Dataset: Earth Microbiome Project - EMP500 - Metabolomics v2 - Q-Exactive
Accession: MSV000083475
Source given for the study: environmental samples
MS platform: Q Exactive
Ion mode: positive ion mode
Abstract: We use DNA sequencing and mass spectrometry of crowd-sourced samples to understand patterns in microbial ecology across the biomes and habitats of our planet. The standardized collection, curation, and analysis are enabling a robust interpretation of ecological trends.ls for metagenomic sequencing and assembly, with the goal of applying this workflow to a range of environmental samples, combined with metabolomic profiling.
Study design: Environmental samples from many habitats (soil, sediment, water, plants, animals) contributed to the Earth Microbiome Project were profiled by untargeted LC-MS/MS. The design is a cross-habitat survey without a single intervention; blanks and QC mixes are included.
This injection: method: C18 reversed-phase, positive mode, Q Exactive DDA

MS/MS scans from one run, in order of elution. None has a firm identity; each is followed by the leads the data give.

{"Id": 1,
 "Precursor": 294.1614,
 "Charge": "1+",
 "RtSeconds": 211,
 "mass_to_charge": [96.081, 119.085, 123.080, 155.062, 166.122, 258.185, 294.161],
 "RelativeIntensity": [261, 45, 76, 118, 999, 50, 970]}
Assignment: By mass alone: 166.122 C10H16NO+, 123.080 C8H11O+, 96.081 C6H10N+. Candidate ion formulas, none certain: C17H25ClNO+, score 0.47; C16H25NO2P+, score 0.35. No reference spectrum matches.

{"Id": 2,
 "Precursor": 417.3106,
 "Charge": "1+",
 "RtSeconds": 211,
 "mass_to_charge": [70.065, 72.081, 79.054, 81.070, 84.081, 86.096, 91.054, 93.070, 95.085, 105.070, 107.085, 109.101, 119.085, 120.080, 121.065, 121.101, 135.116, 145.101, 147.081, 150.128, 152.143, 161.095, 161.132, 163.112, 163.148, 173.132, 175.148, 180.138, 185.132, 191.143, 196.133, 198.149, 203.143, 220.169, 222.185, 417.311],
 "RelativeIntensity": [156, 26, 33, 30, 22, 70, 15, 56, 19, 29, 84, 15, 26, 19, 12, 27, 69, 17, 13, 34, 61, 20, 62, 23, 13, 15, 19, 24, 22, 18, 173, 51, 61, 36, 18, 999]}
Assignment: Likely formula C25H40N2O3 ([M+H]+, ion C25H41N2O3+). Estimated probability 0.86.
Annotated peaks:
  m/z 70.065 C4H8N+
  m/z 72.081 C4H10N+
  m/z 79.054 C6H7+
  m/z 81.070 C6H9+
  m/z 84.081 C5H10N+
  m/z 86.096 C5H12N+
  m/z 91.054 C7H7+
  m/z 93.070 C7H9+
  m/z 95.085 C7H11+
  m/z 105.070 C8H9+
  m/z 107.085 C8H11+
  m/z 109.101 C8H13+
  m/z 119.085 C9H11+
  m/z 120.080 C8H10N+
  m/z 121.065 C8H9O+
  m/z 121.101 C9H13+
  m/z 135.116 C10H15+
  m/z 145.101 C11H13+
  m/z 147.081 C10H11O+
  m/z 150.128 C10H16N+
  m/z 152.143 C10H18N+
  m/z 161.095 C11H13O+
  m/z 161.132 C12H17+
  m/z 163.112 C11H15O+
  m/z 163.148 C12H19+
  m/z 173.132 C13H17+
  m/z 175.148 C13H19+
  m/z 180.138 C11H18NO+
  m/z 185.132 C14H17+
  m/z 191.143 C13H19O+
  m/z 196.133 C11H18NO2+
  m/z 198.149 C11H20NO2+
  m/z 203.143 C14H19O+
  m/z 220.169 C14H22NO+
  m/z 222.185 C14H24NO+
  m/z 417.311 precursor

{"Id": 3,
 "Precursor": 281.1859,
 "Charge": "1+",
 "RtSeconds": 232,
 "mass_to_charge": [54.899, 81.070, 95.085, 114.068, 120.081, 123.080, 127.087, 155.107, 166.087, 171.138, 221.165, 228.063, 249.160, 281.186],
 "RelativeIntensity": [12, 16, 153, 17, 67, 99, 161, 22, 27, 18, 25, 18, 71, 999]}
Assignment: Tentative composition C15H25N2O3+. Estimated probability 0.74.
Annotated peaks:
  m/z 81.070 C6H9+
  m/z 95.085 C7H11+
  m/z 120.081 C8H10N+
  m/z 123.080 C8H11O+
  m/z 127.087 C6H11N2O+
  m/z 155.107 C9H15O2+
  m/z 166.087 C9H12NO2+
  m/z 171.138 C10H19O2+
  m/z 221.165 C13H21N2O+
  m/z 249.160 C14H21N2O2+
  m/z 281.186 precursor

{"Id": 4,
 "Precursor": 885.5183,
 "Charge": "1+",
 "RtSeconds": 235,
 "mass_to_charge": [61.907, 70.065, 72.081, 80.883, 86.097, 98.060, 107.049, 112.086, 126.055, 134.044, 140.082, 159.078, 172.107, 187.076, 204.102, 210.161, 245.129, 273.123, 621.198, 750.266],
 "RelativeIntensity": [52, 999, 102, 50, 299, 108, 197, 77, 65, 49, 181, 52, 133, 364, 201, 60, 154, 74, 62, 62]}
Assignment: By mass alone: 172.107 C7H14N3O2+, 140.082 C6H10N3O+, 126.055 C6H8NO2+, 112.086 C5H10N3+, 107.049 C7H7O+, 98.060 C5H8NO+, 86.097 C5H12N+, 72.081 C4H10N+, 70.065 C4H8N+. Commonly read as 86.097 (leucine or isoleucine immonium), 70.065 (proline immonium), though other structures fit. Formula: undetermined. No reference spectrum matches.

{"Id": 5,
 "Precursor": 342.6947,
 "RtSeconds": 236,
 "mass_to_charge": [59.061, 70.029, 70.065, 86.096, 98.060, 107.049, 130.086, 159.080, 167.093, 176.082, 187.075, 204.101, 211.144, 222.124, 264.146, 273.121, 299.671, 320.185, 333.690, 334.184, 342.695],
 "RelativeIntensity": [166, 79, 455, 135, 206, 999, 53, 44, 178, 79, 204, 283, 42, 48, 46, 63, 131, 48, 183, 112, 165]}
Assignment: By mass alone: 130.086 C6H12NO2+, 107.049 C7H7O+, 98.060 C5H8NO+, 86.096 C5H12N+, 70.065 C4H8N+, 70.029 C3H4NO+, 59.061 C2H7N2+. Commonly read as 70.065 (proline immonium), though other structures fit. Formula: undetermined. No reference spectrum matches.

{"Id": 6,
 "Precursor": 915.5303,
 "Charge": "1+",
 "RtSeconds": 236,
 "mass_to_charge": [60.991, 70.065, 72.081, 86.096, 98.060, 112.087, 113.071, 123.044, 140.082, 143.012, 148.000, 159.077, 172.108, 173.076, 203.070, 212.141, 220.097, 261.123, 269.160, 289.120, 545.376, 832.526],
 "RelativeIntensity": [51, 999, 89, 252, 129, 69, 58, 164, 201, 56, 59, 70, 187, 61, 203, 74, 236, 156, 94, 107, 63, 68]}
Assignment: By mass alone: 172.108 C7H14N3O2+, 159.077 C6H11N2O3+, 140.082 C6H10N3O+, 123.044 C7H7O2+, 113.071 C5H9N2O+, 112.087 C5H10N3+, 98.060 C5H8NO+, 86.096 C5H12N+, 72.081 C4H10N+, 70.065 C4H8N+. Commonly read as 86.096 (leucine or isoleucine immonium), 70.065 (proline immonium), though other structures fit. Formula: undetermined. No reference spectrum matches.

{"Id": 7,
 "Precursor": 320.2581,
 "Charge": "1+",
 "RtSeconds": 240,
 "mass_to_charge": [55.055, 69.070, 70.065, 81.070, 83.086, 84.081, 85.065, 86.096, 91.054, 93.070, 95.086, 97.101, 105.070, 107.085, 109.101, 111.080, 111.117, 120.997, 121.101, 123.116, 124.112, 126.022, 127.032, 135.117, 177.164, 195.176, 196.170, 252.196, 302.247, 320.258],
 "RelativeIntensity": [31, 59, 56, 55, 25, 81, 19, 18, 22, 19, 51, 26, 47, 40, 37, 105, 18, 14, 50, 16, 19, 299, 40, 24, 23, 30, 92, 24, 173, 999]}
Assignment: Ion formula C20H34NO2+; adduct and structure open. Estimated probability 0.96.
Annotated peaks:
  m/z 55.055 C4H7+
  m/z 69.070 C5H9+
  m/z 70.065 C4H8N+
  m/z 81.070 C6H9+
  m/z 83.086 C6H11+
  m/z 84.081 C5H10N+
  m/z 85.065 C5H9O+
  m/z 86.096 C5H12N+
  m/z 91.054 C7H7+
  m/z 93.070 C7H9+
  m/z 95.086 C7H11+
  m/z 97.101 C7H13+
  m/z 105.070 C8H9+
  m/z 107.085 C8H11+
  m/z 109.101 C8H13+
  m/z 111.080 C7H11O+
  m/z 111.117 C8H15+
  m/z 121.101 C9H13+
  m/z 123.116 C9H15+
  m/z 124.112 C8H14N+
  m/z 135.117 C10H15+
  m/z 177.164 C13H21+
  m/z 196.170 C12H22NO+
  m/z 252.196 C15H26NO2+
  m/z 302.247 C20H32NO+
  m/z 320.258 precursor

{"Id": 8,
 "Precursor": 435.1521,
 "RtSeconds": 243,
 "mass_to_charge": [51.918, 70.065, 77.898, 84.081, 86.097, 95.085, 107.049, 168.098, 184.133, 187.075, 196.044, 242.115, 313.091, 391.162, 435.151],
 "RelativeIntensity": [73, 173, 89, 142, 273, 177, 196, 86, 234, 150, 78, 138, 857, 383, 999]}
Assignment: Mass differences fit CO2 to 391.162. By mass alone: 107.049 C7H7O+, 95.085 C7H11+, 86.097 C5H12N+, 84.081 C5H10N+, 70.065 C4H8N+. Commonly read as 86.097 (leucine or isoleucine immonium), 84.081 (lysine or pipecolate immonium), 70.065 (proline immonium), though other structures fit. Candidate ion formulas, none certain: C17H28N2O9P+, score 0.10. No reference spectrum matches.
